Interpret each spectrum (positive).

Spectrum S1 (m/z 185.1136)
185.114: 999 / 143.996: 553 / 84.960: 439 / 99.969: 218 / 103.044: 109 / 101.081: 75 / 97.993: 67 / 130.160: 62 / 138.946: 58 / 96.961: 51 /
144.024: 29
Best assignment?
Reads as inorganic or metal-containing ion. A better scan would help confirm this. Observed at 2.9 min.

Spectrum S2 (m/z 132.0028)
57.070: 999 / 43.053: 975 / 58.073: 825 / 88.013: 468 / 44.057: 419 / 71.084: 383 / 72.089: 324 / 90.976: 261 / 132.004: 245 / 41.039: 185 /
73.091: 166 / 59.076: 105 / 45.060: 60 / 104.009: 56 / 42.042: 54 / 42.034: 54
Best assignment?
Losses from the precursor: CO2 to 88.013. Observed at 3.1 min.

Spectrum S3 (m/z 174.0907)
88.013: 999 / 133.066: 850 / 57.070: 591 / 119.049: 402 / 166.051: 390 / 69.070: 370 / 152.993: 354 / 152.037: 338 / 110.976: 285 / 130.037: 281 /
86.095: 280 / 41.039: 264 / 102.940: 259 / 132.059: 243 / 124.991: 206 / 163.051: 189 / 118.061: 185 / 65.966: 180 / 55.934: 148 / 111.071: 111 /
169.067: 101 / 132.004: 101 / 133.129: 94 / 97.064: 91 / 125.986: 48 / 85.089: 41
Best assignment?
Tentative composition C11H12NO+. Some main peaks are unassigned, so the spectrum may be mixed. Observed at 3.1 min.

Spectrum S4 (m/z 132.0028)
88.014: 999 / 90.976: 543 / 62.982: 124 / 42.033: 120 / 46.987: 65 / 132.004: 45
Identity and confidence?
Reads as inorganic or metal-containing ion. A better scan would help confirm this. Observed at 3.6 min.

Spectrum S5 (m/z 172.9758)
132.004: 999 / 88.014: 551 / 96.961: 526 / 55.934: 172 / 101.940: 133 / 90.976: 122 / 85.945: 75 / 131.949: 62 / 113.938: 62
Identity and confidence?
Reads as inorganic or metal-containing ion. Observed at 3.7 min.

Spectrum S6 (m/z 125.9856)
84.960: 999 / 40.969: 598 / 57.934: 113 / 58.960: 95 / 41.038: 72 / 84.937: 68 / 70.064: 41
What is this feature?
Reads as inorganic or metal-containing ion. A better scan would help confirm this. Observed at 4.0 min.

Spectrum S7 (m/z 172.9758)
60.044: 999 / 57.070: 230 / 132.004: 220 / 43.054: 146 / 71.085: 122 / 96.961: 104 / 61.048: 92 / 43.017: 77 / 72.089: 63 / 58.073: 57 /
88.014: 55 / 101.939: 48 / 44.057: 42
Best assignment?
Reads as inorganic or metal-containing ion. A better scan would help confirm this. Observed at 4.3 min.

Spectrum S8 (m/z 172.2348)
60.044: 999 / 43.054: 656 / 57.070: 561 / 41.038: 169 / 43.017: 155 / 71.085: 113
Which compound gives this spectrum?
Unassigned. Observed at 4.3 min.

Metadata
Species: Phaeobacter piscinae
Instrument: 6540 Q-TOF LC/MS
Study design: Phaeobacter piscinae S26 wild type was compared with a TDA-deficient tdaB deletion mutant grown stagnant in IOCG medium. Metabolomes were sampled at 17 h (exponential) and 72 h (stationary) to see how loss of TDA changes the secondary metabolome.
Run details: strain: S26; time: 17 h; genome: PRJNA266107
Data set: Phaeobacter and mutant time series 17 and 72 hours
